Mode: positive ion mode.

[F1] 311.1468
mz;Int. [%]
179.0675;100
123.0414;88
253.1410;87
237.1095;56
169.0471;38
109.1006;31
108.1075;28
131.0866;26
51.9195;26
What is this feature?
Ion C14H24NaO6+, likely [M+Na]+ of C14H24O6; structure open. A better scan would help confirm this. Retention time: 643 s. CE 35.

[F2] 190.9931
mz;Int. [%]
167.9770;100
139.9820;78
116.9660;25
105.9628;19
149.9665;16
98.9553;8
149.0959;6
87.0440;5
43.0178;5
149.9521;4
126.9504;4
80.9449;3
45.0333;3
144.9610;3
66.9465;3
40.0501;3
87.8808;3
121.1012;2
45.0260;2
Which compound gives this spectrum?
Likely inorganic or metal-containing ion. Retention time: 643 s. CE 20.

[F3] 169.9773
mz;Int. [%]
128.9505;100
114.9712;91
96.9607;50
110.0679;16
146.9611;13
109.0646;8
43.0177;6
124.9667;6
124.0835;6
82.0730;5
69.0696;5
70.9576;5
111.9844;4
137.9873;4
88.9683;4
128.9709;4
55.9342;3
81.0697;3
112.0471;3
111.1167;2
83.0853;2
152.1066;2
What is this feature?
Likely inorganic or metal-containing ion. Retention time: 645 s. CE 20.

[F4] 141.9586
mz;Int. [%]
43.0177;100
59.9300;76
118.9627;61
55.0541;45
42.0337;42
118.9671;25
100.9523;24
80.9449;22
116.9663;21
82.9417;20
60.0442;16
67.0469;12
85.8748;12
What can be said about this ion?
Likely inorganic or metal-containing ion. Retention time: 640 s. CE 35.

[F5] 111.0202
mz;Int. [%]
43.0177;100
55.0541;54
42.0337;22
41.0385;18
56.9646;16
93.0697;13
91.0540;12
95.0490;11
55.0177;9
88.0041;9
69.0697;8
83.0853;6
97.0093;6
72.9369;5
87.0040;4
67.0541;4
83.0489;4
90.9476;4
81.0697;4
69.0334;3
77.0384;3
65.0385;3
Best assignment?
Low-mass fragments fit 55.0177 C3H3O+, 43.0177 C2H3O+. Formula: undetermined. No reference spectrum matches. The spectrum may be mixed. Retention time: 645 s. CE 35.

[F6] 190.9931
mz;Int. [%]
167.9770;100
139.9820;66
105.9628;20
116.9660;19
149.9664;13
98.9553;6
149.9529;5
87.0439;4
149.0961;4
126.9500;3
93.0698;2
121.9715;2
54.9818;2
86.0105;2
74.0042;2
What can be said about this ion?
Likely inorganic or metal-containing ion. Retention time: 638 s. CE 20.

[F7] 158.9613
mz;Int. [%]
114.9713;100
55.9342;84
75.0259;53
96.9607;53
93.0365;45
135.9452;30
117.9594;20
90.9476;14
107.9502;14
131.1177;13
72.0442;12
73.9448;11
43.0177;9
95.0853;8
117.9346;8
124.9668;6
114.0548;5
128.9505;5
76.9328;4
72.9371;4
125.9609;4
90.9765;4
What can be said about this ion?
Likely inorganic or metal-containing ion. Retention time: 638 s. CE 20.

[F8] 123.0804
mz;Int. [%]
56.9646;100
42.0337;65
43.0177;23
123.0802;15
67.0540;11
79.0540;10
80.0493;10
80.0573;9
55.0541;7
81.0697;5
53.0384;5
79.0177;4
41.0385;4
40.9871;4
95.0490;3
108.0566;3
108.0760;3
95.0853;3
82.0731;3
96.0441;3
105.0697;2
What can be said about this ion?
Ion C8H11O+, likely [M+H]+ of C8H10O; structure open. Some main peaks are unassigned, so the spectrum may be mixed. The spectrum may be mixed. Retention time: 641 s. CE 45.

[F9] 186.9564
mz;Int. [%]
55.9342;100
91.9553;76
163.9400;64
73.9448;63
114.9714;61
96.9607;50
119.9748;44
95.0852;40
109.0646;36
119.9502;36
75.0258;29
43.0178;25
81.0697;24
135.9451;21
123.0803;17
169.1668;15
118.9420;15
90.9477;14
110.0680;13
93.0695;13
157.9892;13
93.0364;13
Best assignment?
Likely inorganic or metal-containing ion. Retention time: 642 s. CE 20.

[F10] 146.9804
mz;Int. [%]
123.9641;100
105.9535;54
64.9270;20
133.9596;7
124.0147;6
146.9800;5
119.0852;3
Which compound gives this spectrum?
Likely inorganic or metal-containing ion. Retention time: 639 s. CE 20.

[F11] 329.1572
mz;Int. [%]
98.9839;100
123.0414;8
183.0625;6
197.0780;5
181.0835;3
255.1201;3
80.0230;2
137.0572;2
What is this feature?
Tentative composition C14H26NaO7+. Another ion of the same compound would help confirm this. Retention time: 641 s. CE 35.

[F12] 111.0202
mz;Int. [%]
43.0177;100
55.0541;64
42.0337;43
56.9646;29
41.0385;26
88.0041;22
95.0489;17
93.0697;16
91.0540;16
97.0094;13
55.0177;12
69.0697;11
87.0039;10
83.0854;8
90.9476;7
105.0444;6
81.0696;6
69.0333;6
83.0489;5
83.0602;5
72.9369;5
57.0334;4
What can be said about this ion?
Low-mass fragments fit 55.0177 C3H3O+, 43.0177 C2H3O+. Formula: undetermined. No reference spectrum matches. The spectrum may be mixed. Retention time: 640 s. CE 35.

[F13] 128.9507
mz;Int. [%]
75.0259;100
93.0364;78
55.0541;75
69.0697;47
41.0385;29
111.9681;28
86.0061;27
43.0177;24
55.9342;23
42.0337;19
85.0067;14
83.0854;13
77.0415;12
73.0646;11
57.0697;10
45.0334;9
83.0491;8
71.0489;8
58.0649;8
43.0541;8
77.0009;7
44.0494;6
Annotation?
Formula: undetermined. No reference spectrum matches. Retention time: 640 s. CE 35.

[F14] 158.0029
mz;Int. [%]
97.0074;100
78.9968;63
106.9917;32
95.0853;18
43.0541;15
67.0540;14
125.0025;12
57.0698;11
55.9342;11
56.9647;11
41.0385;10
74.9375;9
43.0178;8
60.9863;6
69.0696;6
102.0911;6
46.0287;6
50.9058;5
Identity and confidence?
Low-mass fragments fit 43.0178 C2H3O+. Formula: undetermined. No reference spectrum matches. Retention time: 642 s. CE 35.

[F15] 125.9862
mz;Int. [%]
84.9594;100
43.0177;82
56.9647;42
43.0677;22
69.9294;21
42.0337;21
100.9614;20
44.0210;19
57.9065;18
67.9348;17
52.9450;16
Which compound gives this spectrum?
Likely inorganic or metal-containing ion. Retention time: 642 s. CE 35.

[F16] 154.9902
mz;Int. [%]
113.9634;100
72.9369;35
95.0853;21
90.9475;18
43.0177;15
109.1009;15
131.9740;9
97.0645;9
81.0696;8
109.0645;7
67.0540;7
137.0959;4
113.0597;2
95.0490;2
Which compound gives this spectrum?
Low-mass fragments fit 43.0177 C2H3O+. Formula: undetermined. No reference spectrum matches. Retention time: 641 s. CE 20.

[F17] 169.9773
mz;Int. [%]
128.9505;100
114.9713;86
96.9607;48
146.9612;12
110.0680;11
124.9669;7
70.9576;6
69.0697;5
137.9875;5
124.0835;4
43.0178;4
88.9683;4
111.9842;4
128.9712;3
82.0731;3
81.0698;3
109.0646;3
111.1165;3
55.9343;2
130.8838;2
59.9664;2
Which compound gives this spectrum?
Likely inorganic or metal-containing ion. Retention time: 640 s. CE 20.

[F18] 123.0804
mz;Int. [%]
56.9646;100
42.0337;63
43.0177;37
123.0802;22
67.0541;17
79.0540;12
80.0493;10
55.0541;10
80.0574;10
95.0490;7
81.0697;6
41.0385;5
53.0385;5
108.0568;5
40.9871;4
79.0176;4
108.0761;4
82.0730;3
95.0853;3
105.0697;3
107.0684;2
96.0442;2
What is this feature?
Ion C8H11O+, likely [M+H]+ of C8H10O; structure open. Some main peaks are unassigned, so the spectrum may be mixed. Retention time: 646 s. CE 45.

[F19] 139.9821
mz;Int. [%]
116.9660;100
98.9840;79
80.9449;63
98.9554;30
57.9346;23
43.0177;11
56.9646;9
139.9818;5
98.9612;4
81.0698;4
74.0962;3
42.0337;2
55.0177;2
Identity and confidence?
Likely inorganic or metal-containing ion. Retention time: 645 s. CE 35.

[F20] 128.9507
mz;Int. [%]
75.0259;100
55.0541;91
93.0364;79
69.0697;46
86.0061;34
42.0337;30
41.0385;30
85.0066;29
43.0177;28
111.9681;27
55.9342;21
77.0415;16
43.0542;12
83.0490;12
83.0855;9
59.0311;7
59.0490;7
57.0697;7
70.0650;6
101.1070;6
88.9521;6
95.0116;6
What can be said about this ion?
Formula: undetermined. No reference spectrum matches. Retention time: 645 s. CE 35.

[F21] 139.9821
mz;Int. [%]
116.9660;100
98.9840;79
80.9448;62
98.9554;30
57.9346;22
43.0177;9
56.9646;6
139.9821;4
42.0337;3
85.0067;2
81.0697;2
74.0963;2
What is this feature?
Likely inorganic or metal-containing ion. Retention time: 639 s. CE 35.

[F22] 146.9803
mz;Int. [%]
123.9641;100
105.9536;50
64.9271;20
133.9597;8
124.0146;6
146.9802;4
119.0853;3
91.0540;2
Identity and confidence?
Likely inorganic or metal-containing ion. Retention time: 644 s. CE 20.

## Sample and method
Species: Homo sapiens
MS platform: Thermo Orbitrap Fusion Lumos Tribrid
Sample: material: CAR-T cells; treatment: untreated control; method: reversed-phase positive mode; health: leukemia, short-term responder to CD19 CAR T therapy; outcome: Short term responders
Title: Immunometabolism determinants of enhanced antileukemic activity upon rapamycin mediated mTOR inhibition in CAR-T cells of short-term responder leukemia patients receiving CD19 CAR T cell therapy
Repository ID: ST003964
